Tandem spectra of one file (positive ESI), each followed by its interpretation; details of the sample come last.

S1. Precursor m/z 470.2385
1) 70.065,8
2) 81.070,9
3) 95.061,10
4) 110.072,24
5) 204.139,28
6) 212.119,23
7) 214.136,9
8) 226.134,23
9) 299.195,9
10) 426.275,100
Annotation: Low-mass fragments fit 110.072 C5H8N3+, 95.061 C5H7N2+, 81.070 C6H9+, 70.065 C4H8N+. Often a marker: 110.072 (histidine immonium); isomers are possible. tR 7.6 min. Collision energy 32.

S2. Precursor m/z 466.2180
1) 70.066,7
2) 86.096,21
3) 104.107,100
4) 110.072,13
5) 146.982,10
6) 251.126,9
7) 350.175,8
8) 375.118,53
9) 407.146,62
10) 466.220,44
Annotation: Losses from the precursor: C3H9N to 407.146. Low-mass fragments fit 104.107 C5H14NO+, 86.096 C5H12N+, 70.066 C4H8N+. Often a marker: 104.107 (choline), 86.096 (leucine or isoleucine immonium); isomers are possible. tR 7.6 min. Collision energy 32.

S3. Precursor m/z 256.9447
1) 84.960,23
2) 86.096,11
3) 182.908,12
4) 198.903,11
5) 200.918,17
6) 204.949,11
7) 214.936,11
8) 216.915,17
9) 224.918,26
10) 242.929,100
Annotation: Reads as inorganic or metal-containing ion. (p = 0.80). tR 7.7 min. Collision energy 32.

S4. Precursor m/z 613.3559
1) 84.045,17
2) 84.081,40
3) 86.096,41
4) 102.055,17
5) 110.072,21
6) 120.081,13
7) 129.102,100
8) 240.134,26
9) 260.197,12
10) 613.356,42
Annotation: Likely formula C28H48N6O9 ([M+H]+, ion C28H49N6O9+). (p = 0.78) The spectrum may be mixed. tR 7.7 min. Collision energy 32.
Fragment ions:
84.045: C4H6NO+
84.081: C5H10N+
86.096: C5H12N+
102.055: C4H8NO2+
110.072: C5H8N3+
120.081: C8H10N+
129.102: C6H13N2O+
240.134: C11H18N3O3+
260.197: C12H26N3O3+
613.356: C28H49N6O9+ (precursor)

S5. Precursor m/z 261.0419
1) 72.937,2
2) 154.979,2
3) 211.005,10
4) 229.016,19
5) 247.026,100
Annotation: Losses from the precursor: CH4O to 229.016. Tentative formulas, best first: C9H10N4NaO2S+ (81% of fragment height). tR 7.7 min. Collision energy 32.

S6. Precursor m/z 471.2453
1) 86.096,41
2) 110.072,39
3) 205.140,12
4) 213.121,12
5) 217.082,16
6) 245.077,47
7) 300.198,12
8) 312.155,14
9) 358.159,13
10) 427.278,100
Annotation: Likely formula C21H36N4O9 ([M+H-H2O]+, ion C21H35N4O8+). This scan alone may not settle the call. (p = 0.79). tR 7.7 min. Collision energy 32.
Fragment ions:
86.096: C5H12N+
110.072: C5H8N3+
217.082: C8H13N2O5+
245.077: C9H13N2O6+
312.155: C14H22N3O5+

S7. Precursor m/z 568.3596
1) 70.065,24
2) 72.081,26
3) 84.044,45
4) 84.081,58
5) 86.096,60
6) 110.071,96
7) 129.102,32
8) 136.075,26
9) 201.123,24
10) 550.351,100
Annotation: Low-mass fragments fit 129.102 C6H13N2O+, 110.071 C5H8N3+, 86.096 C5H12N+, 84.081 C5H10N+, 84.044 C4H6NO+, 72.081 C4H10N+, 70.065 C4H8N+. Often a marker: 110.071 (histidine immonium), 86.096 (leucine or isoleucine immonium), 84.081 (lysine or pipecolate immonium); isomers are possible. The spectrum may be mixed. tR 7.7 min. Collision energy 32.

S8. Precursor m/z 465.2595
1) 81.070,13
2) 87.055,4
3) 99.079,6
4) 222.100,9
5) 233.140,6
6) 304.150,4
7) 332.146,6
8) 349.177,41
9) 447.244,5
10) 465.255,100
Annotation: Low-mass fragments fit 87.055 C3H7N2O+, 81.070 C6H9+. tR 7.6 min. Collision energy 32.

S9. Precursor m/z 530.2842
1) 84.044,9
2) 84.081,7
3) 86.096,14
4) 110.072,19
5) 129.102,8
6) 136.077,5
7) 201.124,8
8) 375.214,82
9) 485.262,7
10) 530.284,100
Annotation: Likely formula C26H41N3O7 ([M+Na]+, ion C26H41N3NaO7+). This ion alone may not settle the call. (p = 0.75). tR 7.7 min. Collision energy 32.
Fragment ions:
84.044: C4H6NO+
84.081: C5H10N+
86.096: C5H12N+
110.072: C5H8N3+
129.102: C6H13N2O+
201.124: C9H17N2O3+
485.262: C25H38N2NaO6+ loss of CH3NO
530.284: C26H41N3NaO7+ (precursor)

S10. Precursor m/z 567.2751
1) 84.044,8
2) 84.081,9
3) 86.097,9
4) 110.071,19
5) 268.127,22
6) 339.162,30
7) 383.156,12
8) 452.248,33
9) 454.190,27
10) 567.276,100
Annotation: Ion formula probably C23H40N6NaO9+. (p = 0.70). tR 7.7 min. Collision energy 32.
Fragment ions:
84.044: C4H6NO+
84.081: C5H10N+
86.097: C5H12N+
110.071: C5H8N3+
268.127: C10H19N3NaO4+
339.162: C10H23N6O7+
383.156: C16H23N4O7+
452.248: C19H35N5NaO6+
454.190: C17H29N5NaO8+
567.276: C23H40N6NaO9+ (precursor)

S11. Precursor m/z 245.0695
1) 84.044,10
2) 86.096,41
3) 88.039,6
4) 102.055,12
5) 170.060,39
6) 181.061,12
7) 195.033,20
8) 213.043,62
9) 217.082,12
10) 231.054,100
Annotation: Losses from the precursor: CH4O to 213.043. Low-mass fragments fit 102.055 C4H8NO2+, 88.039 C3H6NO2+, 86.096 C5H12N+, 84.044 C4H6NO+. Often a marker: 86.096 (leucine or isoleucine immonium); isomers are possible. tR 7.7 min. Collision energy 32.

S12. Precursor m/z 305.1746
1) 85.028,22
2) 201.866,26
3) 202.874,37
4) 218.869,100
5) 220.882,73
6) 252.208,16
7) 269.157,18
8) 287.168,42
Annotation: Ion formula probably C18H25O4+. The call may need more than this one scan. tR 7.7 min. Collision energy 32.

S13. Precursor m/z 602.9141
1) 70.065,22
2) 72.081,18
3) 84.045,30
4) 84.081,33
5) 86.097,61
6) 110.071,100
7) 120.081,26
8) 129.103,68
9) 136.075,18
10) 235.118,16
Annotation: Low-mass fragments fit 129.103 C6H13N2O+, 120.081 C8H10N+, 110.071 C5H8N3+, 86.097 C5H12N+, 84.081 C5H10N+, 84.045 C4H6NO+, 72.081 C4H10N+, 70.065 C4H8N+. Often a marker: 120.081 (phenylalanine immonium), 110.071 (histidine immonium), 86.097 (leucine or isoleucine immonium); isomers are possible. The spectrum may be mixed. tR 7.7 min. Collision energy 32.

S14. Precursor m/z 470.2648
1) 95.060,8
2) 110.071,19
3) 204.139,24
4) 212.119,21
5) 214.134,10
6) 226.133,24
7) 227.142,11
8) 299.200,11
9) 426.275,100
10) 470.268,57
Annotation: Ion formula probably C26H36N3O5+. (p = 0.82) The spectrum may be mixed. tR 7.7 min. Collision energy 32.
Fragment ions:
95.060: C5H7N2+
110.071: C5H8N3+
204.139: C13H18NO+
212.119: C13H14N3+
214.134: C13H16N3+
226.133: C14H16N3+
227.142: C14H17N3+•
299.200: C20H27O2+
426.275: C25H36N3O3+ loss of CO2
470.268: C26H36N3O5+ (precursor)

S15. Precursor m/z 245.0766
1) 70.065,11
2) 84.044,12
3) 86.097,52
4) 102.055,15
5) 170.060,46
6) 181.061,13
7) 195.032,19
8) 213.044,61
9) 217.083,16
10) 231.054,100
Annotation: Ion formula probably C9H13N2O6+. The call may need more than this one scan. Some main peaks are unassigned, so the spectrum may be mixed. The spectrum may be mixed. tR 7.7 min. Collision energy 32.

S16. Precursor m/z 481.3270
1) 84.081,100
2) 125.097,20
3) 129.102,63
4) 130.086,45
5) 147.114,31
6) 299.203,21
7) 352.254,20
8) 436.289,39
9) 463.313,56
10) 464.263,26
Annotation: Ion formula C26H45N2O6+; adduct and structure open. This scan alone may not settle the call. The spectrum may be mixed. tR 7.7 min. Collision energy 32.

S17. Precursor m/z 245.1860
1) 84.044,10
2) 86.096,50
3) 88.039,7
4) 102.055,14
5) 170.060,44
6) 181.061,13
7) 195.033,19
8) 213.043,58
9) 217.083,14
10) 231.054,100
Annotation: Ion formula C12H25N2O3+; adduct and structure open. This scan alone may not settle the call. Some main peaks are unassigned, so the spectrum may be mixed. The spectrum may be mixed. tR 7.7 min. Collision energy 32.

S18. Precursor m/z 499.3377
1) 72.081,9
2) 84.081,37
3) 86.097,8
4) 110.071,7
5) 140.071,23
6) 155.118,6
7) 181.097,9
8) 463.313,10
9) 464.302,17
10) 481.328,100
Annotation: Ion formula probably C26H47N2O7+. (p = 0.59) The spectrum may be mixed. tR 7.8 min. Collision energy 32.
Fragment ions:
72.081: C4H10N+
84.081: C5H10N+
86.097: C5H12N+
140.071: C7H10NO2+
155.118: C8H15N2O+
181.097: C9H13N2O2+
464.302: C26H42NO6+ loss of H2O + NH3
481.328: C26H45N2O6+ loss of H2O

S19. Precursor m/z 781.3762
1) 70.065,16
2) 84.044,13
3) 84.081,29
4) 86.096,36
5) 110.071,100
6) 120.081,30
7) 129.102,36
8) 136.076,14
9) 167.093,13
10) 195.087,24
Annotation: Low-mass fragments fit 167.093 C7H11N4O+, 136.076 C8H10NO+, 129.102 C6H13N2O+, 120.081 C8H10N+, 110.071 C5H8N3+, 86.096 C5H12N+, 84.081 C5H10N+, 84.044 C4H6NO+, 70.065 C4H8N+. Often a marker: 120.081 (phenylalanine immonium), 110.071 (histidine immonium), 86.096 (leucine or isoleucine immonium); isomers are possible. tR 7.8 min. Collision energy 32.

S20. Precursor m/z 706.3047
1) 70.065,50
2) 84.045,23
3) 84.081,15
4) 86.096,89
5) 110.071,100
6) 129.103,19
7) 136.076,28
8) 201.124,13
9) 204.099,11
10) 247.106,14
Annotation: Low-mass fragments fit 136.076 C8H10NO+, 129.103 C6H13N2O+, 110.071 C5H8N3+, 86.096 C5H12N+, 84.081 C5H10N+, 84.045 C4H6NO+, 70.065 C4H8N+. Often a marker: 136.076 (tyrosine immonium), 110.071 (histidine immonium), 86.096 (leucine or isoleucine immonium); isomers are possible. The spectrum may be mixed. tR 7.7 min. Collision energy 32.

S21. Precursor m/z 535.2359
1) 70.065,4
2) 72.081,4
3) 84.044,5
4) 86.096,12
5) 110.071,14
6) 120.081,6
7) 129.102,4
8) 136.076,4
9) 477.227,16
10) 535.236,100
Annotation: Low-mass fragments fit 136.076 C8H10NO+, 129.102 C6H13N2O+, 120.081 C8H10N+, 110.071 C5H8N3+, 86.096 C5H12N+, 84.044 C4H6NO+, 72.081 C4H10N+, 70.065 C4H8N+. Often a marker: 136.076 (tyrosine immonium), 120.081 (phenylalanine immonium), 110.071 (histidine immonium); isomers are possible. Tentative formulas, best first: C27H34F3N4O2S+ (100% of fragment height). tR 7.6 min. Collision energy 32.

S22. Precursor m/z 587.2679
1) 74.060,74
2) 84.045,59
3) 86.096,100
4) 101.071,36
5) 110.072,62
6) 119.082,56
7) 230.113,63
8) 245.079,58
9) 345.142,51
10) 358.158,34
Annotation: Low-mass fragments fit 110.072 C5H8N3+, 101.071 C4H9N2O+, 86.096 C5H12N+, 84.045 C4H6NO+, 74.060 C3H8NO+. Often a marker: 110.072 (histidine immonium), 86.096 (leucine or isoleucine immonium), 84.045 (glutamate or glutamine fragment); isomers are possible. tR 7.6 min. Collision energy 32.

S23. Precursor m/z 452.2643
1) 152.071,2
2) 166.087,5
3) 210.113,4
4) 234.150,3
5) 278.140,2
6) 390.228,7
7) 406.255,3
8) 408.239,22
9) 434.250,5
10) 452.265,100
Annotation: Ion formula probably C24H38NO7+. (p = 0.81). tR 7.6 min. Collision energy 32.
Fragment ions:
152.071: C8H10NO2+
166.087: C9H12NO2+
210.113: C11H16NO3+
234.150: C14H20NO2+
390.228: C22H32NO5+ loss of C2H6O2
408.239: C22H34NO6+ loss of C2H4O
452.265: C24H38NO7+ (precursor)

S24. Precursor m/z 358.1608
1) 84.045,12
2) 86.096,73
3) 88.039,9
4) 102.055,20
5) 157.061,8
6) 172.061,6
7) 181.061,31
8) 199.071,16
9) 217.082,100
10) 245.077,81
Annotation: Ion formula probably C15H24N3O7+. (p = 0.83). tR 7.7 min. Collision energy 32.
Fragment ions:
84.045: C4H6NO+
86.096: C5H12N+
88.039: C3H6NO2+
102.055: C4H8NO2+
157.061: C6H9N2O3+
172.061: C7H10NO4+
181.061: C8H9N2O3+
199.071: C8H11N2O4+
217.082: C8H13N2O5+
245.077: C9H13N2O6+

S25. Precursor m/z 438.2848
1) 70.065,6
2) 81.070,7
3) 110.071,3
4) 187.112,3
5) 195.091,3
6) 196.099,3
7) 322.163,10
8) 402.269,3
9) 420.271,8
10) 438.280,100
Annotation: Low-mass fragments fit 110.071 C5H8N3+, 81.070 C6H9+, 70.065 C4H8N+. Often a marker: 110.071 (histidine immonium), 70.065 (proline immonium); isomers are possible. The spectrum may be mixed. tR 7.6 min. Collision energy 32.

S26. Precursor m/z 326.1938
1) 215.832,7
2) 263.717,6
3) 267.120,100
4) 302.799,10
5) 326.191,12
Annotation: Ion formula probably C15H29NNaO5+. (p = 0.62). tR 7.6 min. Collision energy 32.
Fragment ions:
267.120: C12H20NaO5+ loss of C3H9N
326.191: C15H29NNaO5+ (precursor)

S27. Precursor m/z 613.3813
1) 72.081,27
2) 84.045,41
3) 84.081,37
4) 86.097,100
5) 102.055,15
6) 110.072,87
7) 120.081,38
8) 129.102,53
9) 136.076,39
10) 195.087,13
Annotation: Low-mass fragments fit 136.076 C8H10NO+, 129.102 C6H13N2O+, 120.081 C8H10N+, 110.072 C5H8N3+, 102.055 C4H8NO2+, 86.097 C5H12N+, 84.081 C5H10N+, 84.045 C4H6NO+, 72.081 C4H10N+. Often a marker: 136.076 (tyrosine immonium), 120.081 (phenylalanine immonium), 110.072 (histidine immonium); isomers are possible. Tentative formulas, best first: C30H53N4O9+ (85% of fragment height); C27H55N6NaO6P+ (94% of fragment height). The spectrum may be mixed. tR 7.7 min. Collision energy 32.

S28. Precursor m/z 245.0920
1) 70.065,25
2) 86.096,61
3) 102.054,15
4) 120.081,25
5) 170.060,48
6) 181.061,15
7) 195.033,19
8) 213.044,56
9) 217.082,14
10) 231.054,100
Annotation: Ion formula probably C13H13N2O3+. The call may need more than this one scan. The spectrum may be mixed. tR 7.7 min. Collision energy 32.

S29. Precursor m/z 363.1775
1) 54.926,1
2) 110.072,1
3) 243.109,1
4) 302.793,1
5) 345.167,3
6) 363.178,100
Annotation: Ion formula probably C18H28NaO6+. This scan alone may not settle the call. (p = 0.69). tR 7.7 min. Collision energy 32.
Fragment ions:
345.167: C18H26NaO5+ loss of H2O
363.178: C18H28NaO6+ (precursor)

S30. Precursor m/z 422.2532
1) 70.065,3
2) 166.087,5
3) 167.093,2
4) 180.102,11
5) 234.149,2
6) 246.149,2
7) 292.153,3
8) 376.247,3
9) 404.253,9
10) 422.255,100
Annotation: Ion formula probably C23H36NO6+. (p = 0.59). tR 7.7 min. Collision energy 32.
Fragment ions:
70.065: C4H8N+
166.087: C9H12NO2+
180.102: C10H14NO2+
234.149: C14H20NO2+
246.149: C15H20NO2+
422.255: C23H36NO6+ (precursor)

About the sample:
Instrument: Thermo Q Exactive HF-X Orbitrap
Study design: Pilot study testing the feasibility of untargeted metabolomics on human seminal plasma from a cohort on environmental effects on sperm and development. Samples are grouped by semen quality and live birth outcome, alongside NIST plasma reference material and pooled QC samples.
Run type: pooled QC
Sample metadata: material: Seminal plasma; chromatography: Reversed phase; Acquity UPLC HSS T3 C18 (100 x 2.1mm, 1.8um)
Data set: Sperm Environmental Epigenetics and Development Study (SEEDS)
